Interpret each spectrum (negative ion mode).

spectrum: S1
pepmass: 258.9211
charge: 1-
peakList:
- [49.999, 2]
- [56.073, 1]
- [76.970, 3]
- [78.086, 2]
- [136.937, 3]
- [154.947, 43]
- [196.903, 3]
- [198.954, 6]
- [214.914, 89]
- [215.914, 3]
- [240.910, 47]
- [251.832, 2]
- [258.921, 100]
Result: Likely inorganic or metal-containing ion. Estimated probability 0.80. Retention 10.2 min. Collision energy 77.

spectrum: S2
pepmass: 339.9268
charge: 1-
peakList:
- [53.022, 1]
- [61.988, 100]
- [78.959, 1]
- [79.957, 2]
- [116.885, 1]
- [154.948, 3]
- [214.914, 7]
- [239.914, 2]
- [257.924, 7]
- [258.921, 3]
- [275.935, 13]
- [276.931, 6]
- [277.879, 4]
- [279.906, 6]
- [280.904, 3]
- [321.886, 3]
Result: Likely inorganic or metal-containing ion. A better scan would help confirm this. Estimated probability 0.78. Retention 10.2 min. Collision energy 77.

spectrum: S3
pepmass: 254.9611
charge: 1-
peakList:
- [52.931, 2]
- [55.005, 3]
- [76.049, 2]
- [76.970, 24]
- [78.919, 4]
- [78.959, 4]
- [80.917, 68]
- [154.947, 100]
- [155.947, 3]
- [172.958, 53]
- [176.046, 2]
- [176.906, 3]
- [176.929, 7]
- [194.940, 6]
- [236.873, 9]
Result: Likely inorganic or metal-containing ion. Estimated probability 0.80. The spectrum may be mixed. Retention 10.2 min. Collision energy 77.

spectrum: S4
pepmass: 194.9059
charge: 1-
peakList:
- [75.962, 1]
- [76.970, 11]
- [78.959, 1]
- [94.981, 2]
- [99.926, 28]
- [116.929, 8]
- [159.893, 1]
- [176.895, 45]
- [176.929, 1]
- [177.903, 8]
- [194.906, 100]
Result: Likely inorganic or metal-containing ion. Estimated probability 0.80. Retention 10.2 min. Collision energy 77.

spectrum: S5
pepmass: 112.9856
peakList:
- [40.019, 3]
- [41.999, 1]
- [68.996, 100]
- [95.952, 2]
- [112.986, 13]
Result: [M-H]- of C2HF3O2, probably Trifluoroacetic acid, O=C(O)C(F)(F)F. Estimated probability 0.82. Retention 10.2 min. Collision energy 77.
Annotated peaks: 68.996 CF3-; 112.986 precursor
Chance of each structure for C2HF3O2 [M-H]-: 82% Trifluoroacetic acid, O=C(O)C(F)(F)F; 18% not listed

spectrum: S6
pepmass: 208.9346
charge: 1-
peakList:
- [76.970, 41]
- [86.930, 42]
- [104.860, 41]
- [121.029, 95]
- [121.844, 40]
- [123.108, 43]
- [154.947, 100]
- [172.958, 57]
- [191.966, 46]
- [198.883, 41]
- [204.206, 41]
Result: Likely inorganic or metal-containing ion. Estimated probability 0.65. Retention 10.2 min. Collision energy 77.

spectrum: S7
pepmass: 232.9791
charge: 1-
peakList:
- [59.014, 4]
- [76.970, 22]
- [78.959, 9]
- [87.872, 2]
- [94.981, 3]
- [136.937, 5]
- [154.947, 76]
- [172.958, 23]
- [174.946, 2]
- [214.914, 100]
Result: Likely inorganic or metal-containing ion. Estimated probability 0.80. Retention 10.2 min. Collision energy 77.

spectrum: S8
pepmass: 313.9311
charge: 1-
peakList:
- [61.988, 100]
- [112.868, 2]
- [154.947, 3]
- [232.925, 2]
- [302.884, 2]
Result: Likely inorganic or metal-containing ion. A better scan would help confirm this. Estimated probability 0.78. Retention 10.2 min. Collision energy 77.

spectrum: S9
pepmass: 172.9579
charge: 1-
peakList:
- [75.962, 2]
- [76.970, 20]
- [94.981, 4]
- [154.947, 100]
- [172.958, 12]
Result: Likely inorganic or metal-containing ion. Estimated probability 0.80. Retention 10.2 min. Collision energy 77.

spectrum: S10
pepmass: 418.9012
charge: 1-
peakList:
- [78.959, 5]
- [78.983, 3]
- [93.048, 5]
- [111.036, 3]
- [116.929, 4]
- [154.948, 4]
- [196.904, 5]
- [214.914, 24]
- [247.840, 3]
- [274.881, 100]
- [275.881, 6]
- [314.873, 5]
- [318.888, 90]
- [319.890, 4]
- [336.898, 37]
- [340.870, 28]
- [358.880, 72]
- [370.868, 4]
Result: Likely inorganic or metal-containing ion. Estimated probability 0.80. Retention 10.2 min. Collision energy 77.

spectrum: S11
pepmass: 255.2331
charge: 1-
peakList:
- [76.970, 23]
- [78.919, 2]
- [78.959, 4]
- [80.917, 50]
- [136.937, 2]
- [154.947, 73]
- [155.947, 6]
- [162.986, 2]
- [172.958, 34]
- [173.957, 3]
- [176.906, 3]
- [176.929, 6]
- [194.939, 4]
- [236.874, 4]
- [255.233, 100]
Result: Composition C16H31O2-; not identified further. Some main peaks are unassigned, so the spectrum may be mixed. The spectrum may be mixed. Retention 10.2 min. Collision energy 77.

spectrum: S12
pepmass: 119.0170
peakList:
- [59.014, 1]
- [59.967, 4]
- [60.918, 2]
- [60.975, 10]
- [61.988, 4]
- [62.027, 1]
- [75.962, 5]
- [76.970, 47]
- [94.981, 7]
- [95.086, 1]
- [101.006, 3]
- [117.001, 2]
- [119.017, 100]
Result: Likely inorganic or metal-containing ion. Estimated probability 0.80. The spectrum may be mixed. Retention 10.3 min. Collision energy 77.

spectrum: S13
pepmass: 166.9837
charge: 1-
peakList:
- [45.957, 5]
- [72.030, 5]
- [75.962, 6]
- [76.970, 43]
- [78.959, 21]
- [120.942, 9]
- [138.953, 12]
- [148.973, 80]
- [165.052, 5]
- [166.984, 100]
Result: Likely inorganic or metal-containing ion. Estimated probability 0.80. Retention 10.3 min. Collision energy 77.

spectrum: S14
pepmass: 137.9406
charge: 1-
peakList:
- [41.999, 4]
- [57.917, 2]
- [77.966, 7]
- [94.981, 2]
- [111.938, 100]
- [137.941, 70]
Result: Likely inorganic or metal-containing ion. A better scan would help confirm this. Estimated probability 0.78. Retention 10.3 min. Collision energy 77.

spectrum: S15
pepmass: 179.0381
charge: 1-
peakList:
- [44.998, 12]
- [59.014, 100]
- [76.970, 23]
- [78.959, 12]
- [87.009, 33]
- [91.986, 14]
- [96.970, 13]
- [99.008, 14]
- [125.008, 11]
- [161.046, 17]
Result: Likely formula C6H12O4S ([M-H]-, ion C6H11O4S-). A better scan would help confirm this. Estimated probability 0.75. Retention 10.3 min. Collision energy 77.
Annotated peaks: 44.998 CHO2-; 59.014 C2H3O2-; 76.970 CHO2S-; 87.009 C3H3O3-; 99.008 C4H3O3-

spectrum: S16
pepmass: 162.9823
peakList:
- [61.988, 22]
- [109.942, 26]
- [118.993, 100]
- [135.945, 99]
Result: Tentative composition C3F5O2-. Some main peaks are unassigned, so the spectrum may be mixed. Retention 10.3 min. Collision energy 77.

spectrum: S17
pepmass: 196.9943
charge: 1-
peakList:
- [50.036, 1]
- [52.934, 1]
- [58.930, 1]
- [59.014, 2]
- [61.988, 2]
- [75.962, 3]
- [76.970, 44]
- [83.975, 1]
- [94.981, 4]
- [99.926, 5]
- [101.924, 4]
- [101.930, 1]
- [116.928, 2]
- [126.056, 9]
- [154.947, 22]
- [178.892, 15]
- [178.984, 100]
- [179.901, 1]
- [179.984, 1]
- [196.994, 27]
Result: Likely inorganic or metal-containing ion. Estimated probability 0.80. Retention 10.3 min. Collision energy 77.

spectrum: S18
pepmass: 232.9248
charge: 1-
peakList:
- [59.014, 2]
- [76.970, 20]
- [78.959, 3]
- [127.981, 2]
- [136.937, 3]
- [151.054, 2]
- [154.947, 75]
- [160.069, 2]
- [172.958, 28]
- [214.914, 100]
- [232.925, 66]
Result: Likely inorganic or metal-containing ion. Estimated probability 0.80. The spectrum may be mixed. Retention 10.3 min. Collision energy 77.

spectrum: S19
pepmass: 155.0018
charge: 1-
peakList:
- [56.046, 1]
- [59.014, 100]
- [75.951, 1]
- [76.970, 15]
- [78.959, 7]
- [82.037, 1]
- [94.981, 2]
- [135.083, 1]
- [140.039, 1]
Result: Likely inorganic or metal-containing ion. A better scan would help confirm this. Estimated probability 0.78. Retention 10.3 min. Collision energy 77.

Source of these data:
Organism or sample type: Mus musculus
Acquired on: Thermo orbitrap exploris 240
Time: 2 h
Treatment: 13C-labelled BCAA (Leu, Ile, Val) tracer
Genotype: MBC knockout
Material: differentiated brown adipocytes
This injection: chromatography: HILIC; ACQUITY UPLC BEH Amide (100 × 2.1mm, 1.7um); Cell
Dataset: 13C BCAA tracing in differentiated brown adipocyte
